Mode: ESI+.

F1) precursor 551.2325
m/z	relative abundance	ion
123.045	12	C7H7O2+
125.058	3
139.040	28	C7H7O3+
147.043	3
165.054	7	C7H10NaO3+
185.042	17	C6H10NaO5+
186.047	2
207.067	5	C11H11O4+
287.110	100	C11H20NaO7+
288.115	13
289.115	3
291.088	25	C15H15O6+
Annotation?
Ion formula probably C22H40NaO14+. Confidence 0.70. Observed at 104 s.

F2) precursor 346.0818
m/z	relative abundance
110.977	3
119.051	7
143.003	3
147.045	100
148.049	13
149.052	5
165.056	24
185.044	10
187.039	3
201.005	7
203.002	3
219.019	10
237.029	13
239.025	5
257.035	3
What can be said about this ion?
Formula: undetermined. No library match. Observed at 124 s.

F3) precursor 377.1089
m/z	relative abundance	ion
81.034	8	C5H5O+
83.048	5
85.040	6
97.031	7
101.060	10	C5H9O2+
109.029	10	C6H5O2+
127.040	23	C6H7O3+
129.056	100	C6H9O3+
130.060	7
133.064	6
137.060	5	C8H9O2+
145.046	6
159.030	12	C6H7O5+
303.013	6
What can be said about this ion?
Tentatively Furaneol 4-(6-malonylglucoside), CC1=C(OC2OC(COC(=O)CC(=O)O)C(O)C(O)C2O)C(=O)C(C)O1 or a related isomer (C15H20O11, [M+H]+). Confidence 0.52. Observed at 151 s.
Structure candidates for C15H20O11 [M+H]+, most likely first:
52% Furaneol 4-(6-malonylglucoside), CC1=C(OC2OC(COC(=O)CC(=O)O)C(O)C(O)C2O)C(=O)C(C)O1
5% CC1=C(OC2OC(COC(=O)CC(=O)O)C(O)C(O)C2O)OC(C)C1=O
43% not listed

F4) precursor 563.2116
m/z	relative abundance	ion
119.051	5	C8H7O+
139.042	6
271.060	8
287.057	7	C15H11O6+
398.096	5
401.160	30	C20H26NaO7+ (C6H10O5 lost)
563.209	100	precursor
Identity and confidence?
Ion formula probably C26H36NaO12+. Confidence 0.73. Observed at 206 s.

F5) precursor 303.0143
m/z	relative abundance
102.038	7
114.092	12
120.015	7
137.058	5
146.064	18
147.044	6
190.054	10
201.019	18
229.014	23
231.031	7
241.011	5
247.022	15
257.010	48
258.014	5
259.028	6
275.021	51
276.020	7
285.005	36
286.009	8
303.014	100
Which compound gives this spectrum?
Neutral losses: H2O to 285.005, CO to 275.021, CH2O2 to 257.010, C2H2O3 to 229.014. Formula: undetermined. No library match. Observed at 221 s.

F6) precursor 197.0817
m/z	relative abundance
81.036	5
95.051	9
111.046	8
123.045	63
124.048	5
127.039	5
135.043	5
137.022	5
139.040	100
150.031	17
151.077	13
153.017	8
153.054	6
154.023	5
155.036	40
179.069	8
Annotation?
Neutral losses: C3H6 to 155.036, CH2O2 to 151.077. Low-mass fragments fit 123.045 C7H7O2+. Formula: undetermined. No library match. Observed at 232 s.

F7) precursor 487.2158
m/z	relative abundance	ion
271.059	2
317.082	2
335.096	11	C11H20NaO10+ (C10H16O lost)
336.102	2
355.175	2	C16H28NaO7+ (C5H8O4 lost)
487.216	100	precursor
Which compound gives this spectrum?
Ion formula probably C21H36NaO11+. Confidence 0.58. Observed at 232 s.
Structure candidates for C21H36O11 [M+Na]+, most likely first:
13% CC(=CCCC(C)=CCOC1OC(COC2OCC(O)C(O)C2O)C(O)C(O)C1O)CO
5% C=CC1(C)CCC(C(C)(C)OC2OC(COC3OCC(O)(CO)C3O)C(O)C(O)C2O)O1
4% CC(=CCO)CCC=C(C)COC1OC(COC2OCC(O)(CO)C2O)C(O)C(O)C1O
4% C=C(C)C1CCC(C)(O)C(OC2OC(COC3OCC(O)(CO)C3O)C(O)C(O)C2O)C1
4% C=CC(C)(CCC=C(C)CO)OC1OC(COC2OCC(O)C(O)C2O)C(O)C(O)C1O
70% not listed

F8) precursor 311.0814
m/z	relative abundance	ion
92.051	8
108.046	46	C6H6NO+
141.057	9
147.047	6
154.063	15	C6H8N3O2+ from *Nc1cc(OC)nc(OC)n1
155.067	7
156.012	42	C6H6NO2S+ from *S(=O)(=O)c1ccc(N)cc1
156.078	100	C6H10N3O2+ from *Nc1cc(OC)nc(OC)n1
157.013	9
157.082	7
158.999	11
173.063	7	C8H13O2S+ (C4H2N4O2 lost)
218.024	12	C6H8N3O4S+ from *S(=O)(=O)Nc1cc(OC)nc(OC)n1
220.102	6
230.081	6
245.105	11	C12H13N4O2+ (H2O2S lost)
311.081	16	precursor
Best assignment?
[M+H]+ of C12H14N4O4S, probably Sulfadimethoxine, COc1cc(NS(=O)(=O)c2ccc(N)cc2)nc(OC)n1. Class: Benzene and substituted derivatives. Confidence 0.78. Observed at 263 s.
Structure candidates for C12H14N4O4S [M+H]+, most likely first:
78% Sulfadimethoxine, COc1cc(NS(=O)(=O)c2ccc(N)cc2)nc(OC)n1
9% sulphamoprine, COc1cc(OC)nc(NS(=O)(=O)c2ccc(N)cc2)n1
5% Sulfadoxine, COc1ncnc(NS(=O)(=O)c2ccc(N)cc2)c1OC
8% not listed

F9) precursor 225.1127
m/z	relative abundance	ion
91.056	3
95.051	3
109.029	4
109.065	6	C7H9O+ (C5H8O3 lost)
111.046	3
119.049	12	C8H7O+ (C4H10O3 lost)
123.044	25	C7H7O2+ (C5H10O2 lost)
127.040	19	C6H7O3+ (C6H10O lost)
137.026	2
137.061	45	C8H9O2+ (C4H8O2 lost)
137.099	3
139.040	100	C7H7O3+ (C5H10O lost)
140.046	5
141.091	5	C8H13O2+ (C4H4O2 lost)
147.047	5
150.031	3
151.040	5	C8H7O3+ (C4H10O lost)
153.019	13	C7H5O4+ (C5H12 lost)
153.055	6	C8H9O3+ (C4H8O lost)
155.034	96	C7H7O4+ (C5H10 lost)
156.037	4
165.055	43	C9H9O3+ (C3H8O lost)
166.058	6
207.100	3
225.114	14	precursor
Best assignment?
[M+H]+ of C12H16O4; best candidate, uncertain: 2,4,6-trihydroxyphenylhexan-1-one, CCCCCC(=O)c1c(O)cc(O)cc1O. Confidence 0.62. Observed at 279 s.
Structure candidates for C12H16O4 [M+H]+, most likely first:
62% 2,4,6-trihydroxyphenylhexan-1-one, CCCCCC(=O)c1c(O)cc(O)cc1O
38% not listed

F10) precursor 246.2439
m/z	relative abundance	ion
88.077	9
102.093	8
106.087	11
202.215	4
228.233	19	C14H30NO+ (H2O lost)
229.237	5
246.243	100	precursor
Annotation?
Composition C14H32NO2+; not identified further. This scan alone may not settle the call. Confidence 0.98. Observed at 304 s.

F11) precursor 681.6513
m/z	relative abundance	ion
100.114	7
282.282	20	C18H36NO+
296.295	7	C19H38NO+
364.356	16
381.385	100	C24H49N2O+
382.390	24
397.382	4	C24H49N2O2+
645.630	98	C42H81N2O2+ (2 H2O lost)
646.635	40
647.640	8
663.638	5
681.655	5	precursor
Best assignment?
Tentatively CCCCCCC(O)CCCCCCCCCCC(=O)NCCCCCCNC(=O)CCCCCCCCCCC(O)CCCCCC or a related isomer (C42H84N2O4, [M+H]+). Confidence 0.51. Observed at 580 s.
Structure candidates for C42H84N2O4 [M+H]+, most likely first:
51% CCCCCCC(O)CCCCCCCCCCC(=O)NCCCCCCNC(=O)CCCCCCCCCCC(O)CCCCCC
4% CCCCCCCCC(O)CCCCCCCCC(=O)NCCCCCCNC(=O)CCCCCCCCC(O)CCCCCCCC
45% not listed

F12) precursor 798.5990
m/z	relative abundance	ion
146.983	12
168.078	3
184.074	100	C5H15NO4P+
185.078	6
307.302	2
333.282	7	C22H37O2+
334.285	2
351.295	2
392.291	3
407.316	23	C25H43O4+
408.320	7
487.280	5
591.538	5	C38H71O4+
592.541	3
613.519	7	C40H69O4+ (C5H16NO4P lost)
614.520	3
657.577	5
658.582	2
737.507	8
738.506	3
796.586	14
Best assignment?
Ion formula probably C45H85NO8P+. Observed at 588 s.

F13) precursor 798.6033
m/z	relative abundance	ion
86.099	3
146.983	10
184.074	100	C5H15NO4P+
185.077	5
186.080	2
307.305	2
333.279	7	C22H37O2+
334.281	3
351.290	4
392.290	4
407.317	31	C25H43O4+
408.320	7
409.319	3
487.285	8	C25H44O7P+
488.286	2
591.534	4
592.541	3
613.517	8
614.520	5	C39H68NO4+ (C6H17O4P lost)
657.582	9	C43H77O4+ (C2H8NO4P lost)
658.586	4
737.507	7
738.508	4
796.583	11
798.593	4
What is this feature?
Ion formula probably C45H85NO8P+. Class: Glycerophospholipids. Confidence 0.86. Observed at 591 s.

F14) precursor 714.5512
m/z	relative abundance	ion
184.073	4
233.226	4	C17H29+
245.227	4
250.254	13	C17H32N+
262.254	100	C18H32N+
263.257	22
272.259	5	C16H34NO2+
280.264	15	C18H34NO+
281.268	2
504.479	5	C33H62NO2+
516.479	19	C34H62NO2+ (C6H14O7 lost)
517.483	7
518.492	5
534.490	15	C34H64NO3+ (C6H12O6 lost)
535.491	7
696.540	6
697.545	2
Which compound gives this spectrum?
A weak lead: HexCer 34:2;O3, C40H75NO9, [M+H]+. Confidence 0.53. Observed at 595 s.

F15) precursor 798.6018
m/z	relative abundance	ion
86.099	2
146.984	7	C4H4O4P+
184.074	100	C5H15NO4P+
185.079	5
307.299	4
333.280	13	C22H37O2+
334.281	4
351.290	5	C22H39O3+
392.292	7
407.316	44	C25H43O4+
408.320	13
409.326	3
487.283	10	C25H44O7P+
488.286	2
591.534	3
592.537	2
613.516	4
657.582	11	C43H77O4+ (C2H8NO4P lost)
658.583	6	C42H76NO4+ (C3H9O4P lost)
659.594	5
737.507	4
796.595	8
798.594	3
Identity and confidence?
Ion formula probably C45H85NO8P+. Confidence 0.87. Observed at 624 s.

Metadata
Source given for the study: food metagenome
Instrument: maXis
Preparation in this study: Standard ethanol extraction of food; C18 reversed-phase UHPLC; Bruker maXis Impact qTOF, positive polarity LC-MS/MS.
Sample metadata: method: C18 UHPLC, positive mode, maXis Impact; material: strawberry; extract: ethanol
Title: GFOP - Food - plate25 complex mixed
